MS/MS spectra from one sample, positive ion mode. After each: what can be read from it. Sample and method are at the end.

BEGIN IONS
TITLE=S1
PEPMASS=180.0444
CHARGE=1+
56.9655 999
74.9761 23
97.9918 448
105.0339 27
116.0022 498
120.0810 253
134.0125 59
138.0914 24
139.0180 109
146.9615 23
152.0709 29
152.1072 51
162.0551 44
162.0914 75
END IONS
Reads as calcium adduct ion (CaC6H10N3O+). Estimated probability 0.77. tR 225 s.

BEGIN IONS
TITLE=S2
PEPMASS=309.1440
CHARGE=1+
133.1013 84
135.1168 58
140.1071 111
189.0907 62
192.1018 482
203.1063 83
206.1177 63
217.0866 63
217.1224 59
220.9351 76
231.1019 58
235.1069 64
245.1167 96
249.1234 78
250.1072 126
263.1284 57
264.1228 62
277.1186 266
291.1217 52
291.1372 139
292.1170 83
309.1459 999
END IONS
The ion is C15H21N2O5+. A better scan would help confirm this. Estimated probability 0.95. tR 233 s.
Peaks: 309.1459 precursor | 277.1186 C14H17N2O4+ (loss of CH4O) | 264.1228 C14H18NO4+ (loss of CH3NO) | 250.1072 C13H16NO4+ (loss of C2H5NO) | 249.1234 C13H17N2O3+ (loss of C2H4O2) | 231.1019 C14H15O3+ (loss of CH6N2O2) | 217.1224 C14H17O2+ (loss of CH4N2O3) | 217.0866 C13H13O3+ (loss of C2H8N2O2) | 206.1177 C12H16NO2+ | 203.1063 C13H15O2+ | 192.1018 C11H14NO2+ | 189.0907 C12H13O2+ | 140.1071 C8H14NO+ | 135.1168 C10H15+ | 133.1013 C10H13+

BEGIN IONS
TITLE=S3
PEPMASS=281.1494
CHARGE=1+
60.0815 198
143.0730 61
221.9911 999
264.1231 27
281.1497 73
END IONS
Tentative composition C14H21N2O4+. A better scan would help confirm this. Much of the strong signal is not assigned to this ion. tR 222 s.

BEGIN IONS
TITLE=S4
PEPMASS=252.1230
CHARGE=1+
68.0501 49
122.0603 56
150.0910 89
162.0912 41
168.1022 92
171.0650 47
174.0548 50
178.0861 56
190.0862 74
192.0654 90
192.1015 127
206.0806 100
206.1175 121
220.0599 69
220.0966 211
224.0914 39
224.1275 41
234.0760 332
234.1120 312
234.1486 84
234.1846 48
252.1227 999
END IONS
Likely formula C13H17NO4 ([M+H]+, ion C13H18NO4+). Estimated probability 0.87. tR 219 s.
Peaks: 252.1227 precursor | 234.1120 C13H16NO3+ (loss of H2O) | 224.0914 C11H14NO4+ (loss of C2H4) | 220.0966 C12H14NO3+ (loss of CH4O) | 206.1175 C12H16NO2+ (loss of CH2O2) | 206.0806 C11H12NO3+ (loss of C2H6O) | 192.1015 C11H14NO2+ (loss of C2H4O2) | 192.0654 C10H10NO3+ (loss of C3H8O) | 190.0862 C11H12NO2+ (loss of C2H6O2) | 178.0861 C10H12NO2+ (loss of C3H6O2) | 174.0548 C10H8NO2+ (loss of C3H10O2) | 171.0650 C8H11O4+ (loss of C5H7N) | 168.1022 C9H14NO2+ (loss of C4H4O2) | 162.0912 C10H12NO+ (loss of C3H6O3) | 150.0910 C9H12NO+ | 122.0603 C7H8NO+ | 68.0501 C4H6N+

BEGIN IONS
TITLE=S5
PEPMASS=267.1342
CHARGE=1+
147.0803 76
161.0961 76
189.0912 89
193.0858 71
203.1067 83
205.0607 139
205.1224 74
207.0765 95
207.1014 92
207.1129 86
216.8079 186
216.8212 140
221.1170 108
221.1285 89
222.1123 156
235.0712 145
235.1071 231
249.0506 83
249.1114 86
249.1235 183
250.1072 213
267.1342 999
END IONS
Tentative composition C13H19N2O4+. A better scan would help confirm this. Estimated probability 0.86. tR 213 s.
Peaks: 267.1342 precursor | 250.1072 C13H16NO4+ (loss of NH3) | 249.1235 C13H17N2O3+ (loss of H2O) | 222.1123 C12H16NO3+ (loss of CH3NO) | 221.1285 C12H17N2O2+ (loss of CH2O2) | 207.1129 C11H15N2O2+ (loss of C2H4O2) | 207.1014 C12H15O3+ (loss of CH4N2O) | 207.0765 C10H11N2O3+ (loss of C3H8O) | 205.0607 C10H9N2O3+ (loss of C3H10O) | 193.0858 C11H13O3+ (loss of C2H6N2O) | 189.0912 C12H13O2+ (loss of CH6N2O2) | 161.0961 C11H13O+ | 147.0803 C10H11O+

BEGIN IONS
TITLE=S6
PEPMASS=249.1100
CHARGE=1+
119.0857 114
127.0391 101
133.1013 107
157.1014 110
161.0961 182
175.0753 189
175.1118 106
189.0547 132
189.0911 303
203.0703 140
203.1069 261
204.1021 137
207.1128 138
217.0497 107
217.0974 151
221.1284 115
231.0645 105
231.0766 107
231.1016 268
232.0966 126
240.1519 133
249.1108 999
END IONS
Fragments with one fitting formula: 133.1013 C10H13+, 127.0391 C6H7O3+, 119.0857 C9H11+. tR 231 s.

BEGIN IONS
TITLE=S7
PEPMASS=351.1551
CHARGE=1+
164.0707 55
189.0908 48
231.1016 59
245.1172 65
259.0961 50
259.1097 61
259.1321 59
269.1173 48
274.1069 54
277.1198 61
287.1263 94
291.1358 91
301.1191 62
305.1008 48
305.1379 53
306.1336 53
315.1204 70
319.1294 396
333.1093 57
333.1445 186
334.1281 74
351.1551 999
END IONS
Tentative composition C17H23N2O6+. Estimated probability 0.75. tR 227 s.
Peaks: 351.1551 precursor | 333.1445 C17H21N2O5+ (loss of H2O) | 319.1294 C16H19N2O5+ (loss of CH4O) | 306.1336 C16H20NO5+ (loss of CH3NO) | 301.1191 C16H17N2O4+ (loss of CH6O2) | 277.1198 C14H17N2O4+ (loss of C3H6O2) | 259.0961 C15H15O4+ (loss of C2H8N2O2) | 245.1172 C15H17O3+ | 231.1016 C14H15O3+ | 189.0908 C12H13O2+ | 164.0707 C9H10NO2+

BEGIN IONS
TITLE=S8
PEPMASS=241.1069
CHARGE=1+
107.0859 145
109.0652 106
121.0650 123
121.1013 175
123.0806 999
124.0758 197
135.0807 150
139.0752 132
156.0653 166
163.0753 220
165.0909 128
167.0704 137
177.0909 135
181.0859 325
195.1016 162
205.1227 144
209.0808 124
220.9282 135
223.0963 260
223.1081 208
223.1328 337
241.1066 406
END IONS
Likely formula C12H16O5 ([M+H]+, ion C12H17O5+). Estimated probability 0.80. tR 225 s.
Peaks: 241.1066 precursor | 223.0963 C12H15O4+ (loss of H2O) | 209.0808 C11H13O4+ (loss of CH4O) | 195.1016 C11H15O3+ (loss of CH2O2) | 181.0859 C10H13O3+ (loss of C2H4O2) | 177.0909 C11H13O2+ (loss of CH2O2 + H2O) | 167.0704 C9H11O3+ (loss of C3H6O2) | 165.0909 C10H13O2+ (loss of C2H4O3) | 163.0753 C10H11O2+ (loss of C2H6O3) | 139.0752 C8H11O2+ | 135.0807 C9H11O+ | 123.0806 C8H11O+ | 121.1013 C9H13+ | 121.0650 C8H9O+ | 109.0652 C7H9O+ | 107.0859 C8H11+

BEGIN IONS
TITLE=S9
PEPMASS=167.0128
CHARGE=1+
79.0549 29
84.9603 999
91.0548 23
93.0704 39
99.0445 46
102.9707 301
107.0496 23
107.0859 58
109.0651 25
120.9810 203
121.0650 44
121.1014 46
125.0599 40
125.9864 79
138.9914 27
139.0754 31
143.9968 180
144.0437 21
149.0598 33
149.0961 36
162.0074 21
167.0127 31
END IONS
Reads as inorganic or metal-containing ion. Estimated probability 0.80. tR 217 s.

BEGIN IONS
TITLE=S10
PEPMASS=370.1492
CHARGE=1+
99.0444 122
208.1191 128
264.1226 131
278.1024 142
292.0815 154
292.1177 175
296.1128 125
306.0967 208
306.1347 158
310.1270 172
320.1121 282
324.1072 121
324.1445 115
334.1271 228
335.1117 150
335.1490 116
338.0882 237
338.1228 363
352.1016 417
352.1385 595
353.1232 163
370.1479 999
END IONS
Precursor loses NH3 to 353.1232, H2O to 352.1385, CH4O to 338.1228, CH2O2 + H2O to 306.1347. Fragments with one fitting formula: 99.0444 C5H7O2+. tR 232 s.

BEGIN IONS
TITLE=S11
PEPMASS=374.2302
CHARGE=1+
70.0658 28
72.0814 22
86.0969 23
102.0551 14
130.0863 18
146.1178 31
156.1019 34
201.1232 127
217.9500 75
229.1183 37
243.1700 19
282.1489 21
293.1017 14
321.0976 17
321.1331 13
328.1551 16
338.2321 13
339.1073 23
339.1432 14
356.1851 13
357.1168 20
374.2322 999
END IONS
Fragments with one fitting formula: 156.1019 C8H14NO2+, 146.1178 C7H16NO2+, 130.0863 C6H12NO2+, 102.0551 C4H8NO2+, 86.0969 C5H12N+, 72.0814 C4H10N+. Possible markers: 86.0969 (leucine or isoleucine immonium). tR 217 s.

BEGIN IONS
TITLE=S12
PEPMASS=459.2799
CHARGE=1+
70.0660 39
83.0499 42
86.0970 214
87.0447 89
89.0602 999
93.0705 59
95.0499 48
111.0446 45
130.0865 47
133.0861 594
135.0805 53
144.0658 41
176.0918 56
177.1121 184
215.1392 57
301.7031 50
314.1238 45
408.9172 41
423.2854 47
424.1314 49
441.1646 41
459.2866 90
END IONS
Fragments with one fitting formula: 135.0805 C9H11O+, 133.0861 C6H13O3+, 93.0705 C7H9+, 89.0602 C4H9O2+, 87.0447 C4H7O2+, 86.0970 C5H12N+. Possible markers: 133.0861 (polyethylene glycol unit), 89.0602 (polyethylene glycol unit), 86.0970 (leucine or isoleucine immonium). tR 216 s.

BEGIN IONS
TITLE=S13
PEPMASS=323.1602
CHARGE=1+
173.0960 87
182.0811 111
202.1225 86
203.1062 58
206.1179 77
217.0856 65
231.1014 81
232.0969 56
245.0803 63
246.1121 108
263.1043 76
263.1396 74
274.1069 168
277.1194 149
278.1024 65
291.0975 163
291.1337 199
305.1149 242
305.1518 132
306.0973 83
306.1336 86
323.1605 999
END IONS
Likely formula C16H22N2O5 ([M+H]+, ion C16H23N2O5+). Class: Carboxylic acids and derivatives. A better scan would help confirm this. Estimated probability 0.88. tR 213 s.
Possible structures for C16H22N2O5 [M+H]+ (probability): COC(=O)C(N)CCC(=O)NC(Cc1ccccc1)C(=O)OC (in silico) 15% | other 85%
Peaks: 323.1605 precursor | 306.1336 C16H20NO5+ (loss of NH3) | 291.1337 C15H19N2O4+ (loss of CH4O) | 278.1024 C14H16NO5+ (loss of C2H7N) | 277.1194 C14H17N2O4+ (loss of C2H6O) | 263.1396 C14H19N2O3+ (loss of C2H4O2) | 246.1121 C14H16NO3+ (loss of C2H7NO2) | 232.0969 C13H14NO3+ (loss of C3H9NO2) | 231.1014 C14H15O3+ (loss of C2H8N2O2) | 217.0856 C13H13O3+ | 206.1179 C12H16NO2+ | 203.1062 C13H15O2+ | 202.1225 C13H16NO+ | 182.0811 C9H12NO3+ | 173.0960 C12H13O+

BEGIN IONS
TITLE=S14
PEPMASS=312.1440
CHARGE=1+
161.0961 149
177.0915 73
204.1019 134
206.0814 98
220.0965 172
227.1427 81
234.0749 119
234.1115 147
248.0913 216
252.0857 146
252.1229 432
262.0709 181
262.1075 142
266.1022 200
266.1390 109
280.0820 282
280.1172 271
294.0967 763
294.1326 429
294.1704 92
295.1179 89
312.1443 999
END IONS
The ion is C15H22NO6+. This ion alone may not settle the call. tR 227 s.

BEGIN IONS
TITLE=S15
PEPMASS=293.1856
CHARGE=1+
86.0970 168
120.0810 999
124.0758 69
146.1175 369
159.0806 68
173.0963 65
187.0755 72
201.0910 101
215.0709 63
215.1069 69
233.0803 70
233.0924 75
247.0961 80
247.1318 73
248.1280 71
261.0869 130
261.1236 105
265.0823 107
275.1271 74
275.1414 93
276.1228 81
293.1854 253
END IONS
Tentatively COC(=O)C(CC(C)C)NC(=O)C(N)Cc1ccccc1 or a related isomer (C16H24N2O3, [M+H]+). Class: Carboxylic acids and derivatives. Estimated probability 0.51. tR 234 s.
Possible structures for C16H24N2O3 [M+H]+ (probability): COC(=O)C(CC(C)C)NC(=O)C(N)Cc1ccccc1 18% | other 82%
Peaks: 293.1854 precursor | 248.1280 C14H18NO3+ (loss of C2H7N) | 215.1069 C14H15O2+ (loss of C2H10N2O) | 201.0910 C13H13O2+ (loss of C3H12N2O) | 173.0963 C12H13O+ | 159.0806 C11H11O+ | 146.1175 C7H16NO2+ | 124.0758 C7H10NO+ | 120.0810 C8H10N+ | 86.0970 C5H12N+

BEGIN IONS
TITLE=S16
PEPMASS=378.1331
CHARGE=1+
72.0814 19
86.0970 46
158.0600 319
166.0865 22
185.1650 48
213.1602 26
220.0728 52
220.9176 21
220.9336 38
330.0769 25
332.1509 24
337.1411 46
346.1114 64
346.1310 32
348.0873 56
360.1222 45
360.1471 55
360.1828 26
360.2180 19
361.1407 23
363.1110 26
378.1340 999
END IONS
Likely formula C22H19NO5 ([M+H]+, ion C22H20NO5+). Estimated probability 0.79. tR 224 s.
Peaks: 378.1340 precursor | 348.0873 C20H14NO5+ (loss of C2H6) | 330.0769 C20H12NO4+ (loss of C2H8O) | 220.0728 C12H12O4+• | 166.0865 C9H12NO2+ | 158.0600 C10H8NO+ | 72.0814 C4H10N+

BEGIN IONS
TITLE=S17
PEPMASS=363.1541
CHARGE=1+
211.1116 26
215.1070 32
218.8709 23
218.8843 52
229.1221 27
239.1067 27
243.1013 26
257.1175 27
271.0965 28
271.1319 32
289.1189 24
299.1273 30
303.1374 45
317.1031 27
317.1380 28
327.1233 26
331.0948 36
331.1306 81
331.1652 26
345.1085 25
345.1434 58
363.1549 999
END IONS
Tentative composition C18H23N2O6+. A better scan would help confirm this. Estimated probability 0.77. tR 229 s.
Peaks: 363.1549 precursor | 331.1306 C17H19N2O5+ (loss of CH4O) | 317.1031 C17H17O6+ (loss of CH6N2) | 289.1189 C15H17N2O4+ (loss of C3H6O2) | 271.0965 C16H15O4+ (loss of C2H8N2O2) | 257.1175 C16H17O3+ | 243.1013 C15H15O3+ | 239.1067 C16H15O2+ | 229.1221 C15H17O2+ | 215.1070 C14H15O2+ | 211.1116 C15H15O+

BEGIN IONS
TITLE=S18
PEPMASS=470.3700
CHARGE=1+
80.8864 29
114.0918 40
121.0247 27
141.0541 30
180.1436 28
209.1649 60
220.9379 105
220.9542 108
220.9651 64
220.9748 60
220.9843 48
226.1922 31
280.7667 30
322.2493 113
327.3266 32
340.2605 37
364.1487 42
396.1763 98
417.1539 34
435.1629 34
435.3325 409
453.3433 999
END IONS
Tentatively O=C1CCCCCNC(=O)CCCCCNC(=O)CCCCCNC(=O)CCCCCN1 (C24H44N4O4, [M+NH4]+). Estimated probability 0.58. tR 233 s.
Possible structures for C24H44N4O4 [M+NH4]+ (probability): O=C1CCCCCNC(=O)CCCCCNC(=O)CCCCCNC(=O)CCCCCN1 58% | other 42%
Peaks: 453.3433 C24H45N4O4+ (loss of NH3) | 322.2493 C18H32N3O2+ | 209.1649 C12H21N2O+ | 114.0918 C6H12NO+

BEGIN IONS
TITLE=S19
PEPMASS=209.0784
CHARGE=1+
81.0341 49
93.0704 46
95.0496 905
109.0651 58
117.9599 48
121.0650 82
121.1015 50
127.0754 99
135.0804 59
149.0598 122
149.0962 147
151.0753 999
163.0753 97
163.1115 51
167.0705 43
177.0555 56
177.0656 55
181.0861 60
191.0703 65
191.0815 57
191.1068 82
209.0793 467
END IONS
Tentative composition C9H14NaO4+. Estimated probability 0.59. tR 228 s.
Peaks: 209.0793 precursor | 167.0705 C9H11O3+ (loss of H3NaO) | 151.0753 C9H11O2+ (loss of H3NaO2) | 149.0598 C9H9O2+ (loss of H5NaO2) | 135.0804 C9H11O+ (loss of H3NaO3) | 127.0754 C7H11O2+ (loss of C2H3NaO2) | 121.0650 C8H9O+ (loss of CH5NaO3) | 109.0651 C7H9O+ | 95.0496 C6H7O+ | 93.0704 C7H9+ | 81.0341 C5H5O+

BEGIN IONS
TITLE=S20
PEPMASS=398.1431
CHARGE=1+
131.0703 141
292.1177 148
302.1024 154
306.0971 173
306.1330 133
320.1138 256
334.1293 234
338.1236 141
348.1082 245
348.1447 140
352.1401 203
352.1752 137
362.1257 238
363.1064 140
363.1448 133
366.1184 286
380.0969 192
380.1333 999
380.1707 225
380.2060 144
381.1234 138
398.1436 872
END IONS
Tentative composition C18H24NO9+. A better scan would help confirm this. Estimated probability 0.52. tR 216 s.
Peaks: 398.1436 precursor | 366.1184 C17H20NO8+ (loss of CH4O) | 352.1401 C17H22NO7+ (loss of CH2O2) | 348.1082 C17H18NO7+ (loss of CH6O2) | 338.1236 C16H20NO7+ (loss of C2H4O2) | 334.1293 C17H20NO6+ (loss of CH2O2 + H2O) | 320.1138 C16H18NO6+ (loss of C2H6O3) | 306.0971 C15H16NO6+ (loss of C3H8O3) | 302.1024 C16H16NO5+ (loss of C2H8O4) | 292.1177 C15H18NO5+ | 131.0703 C6H11O3+

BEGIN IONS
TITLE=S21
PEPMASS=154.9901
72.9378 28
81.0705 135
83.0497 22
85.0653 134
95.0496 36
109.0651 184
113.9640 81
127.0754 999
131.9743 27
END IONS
Reads as iron adduct ion (FeC4H7N2O+). A better scan would help confirm this. Estimated probability 0.87. tR 222 s.

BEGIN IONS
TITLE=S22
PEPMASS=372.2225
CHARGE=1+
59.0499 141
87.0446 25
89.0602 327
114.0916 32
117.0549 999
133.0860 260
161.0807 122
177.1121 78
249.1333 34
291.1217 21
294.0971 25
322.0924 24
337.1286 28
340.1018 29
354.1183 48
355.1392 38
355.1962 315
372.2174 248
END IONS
[M+NH4]+ of C15H30O9, probably COC(=O)COCCOCCOCCOCCOCCOCCO. Class: Carboxylic acids and derivatives. Estimated probability 0.71. tR 222 s.
Possible structures for C15H30O9 [M+NH4]+ (probability): COC(=O)COCCOCCOCCOCCOCCOCCO 71% | O=C(O)CCOCCOCCOCCOCCOCCOCCO 5% | other 24%
Peaks: 355.1962 C15H31O9+ (loss of NH3) | 177.1121 C8H17O4+ | 161.0807 C7H13O4+ | 133.0860 C6H13O3+ | 117.0549 C5H9O3+ | 89.0602 C4H9O2+ | 59.0499 C3H7O+

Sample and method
Source given for the study: environmental samples
Preparation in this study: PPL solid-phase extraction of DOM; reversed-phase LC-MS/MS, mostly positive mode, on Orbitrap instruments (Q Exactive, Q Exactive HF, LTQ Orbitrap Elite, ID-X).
Method: laboratory 8
Extract: PPL solid-phase extraction
Material: algae extract 15% in marine DOM
Dataset: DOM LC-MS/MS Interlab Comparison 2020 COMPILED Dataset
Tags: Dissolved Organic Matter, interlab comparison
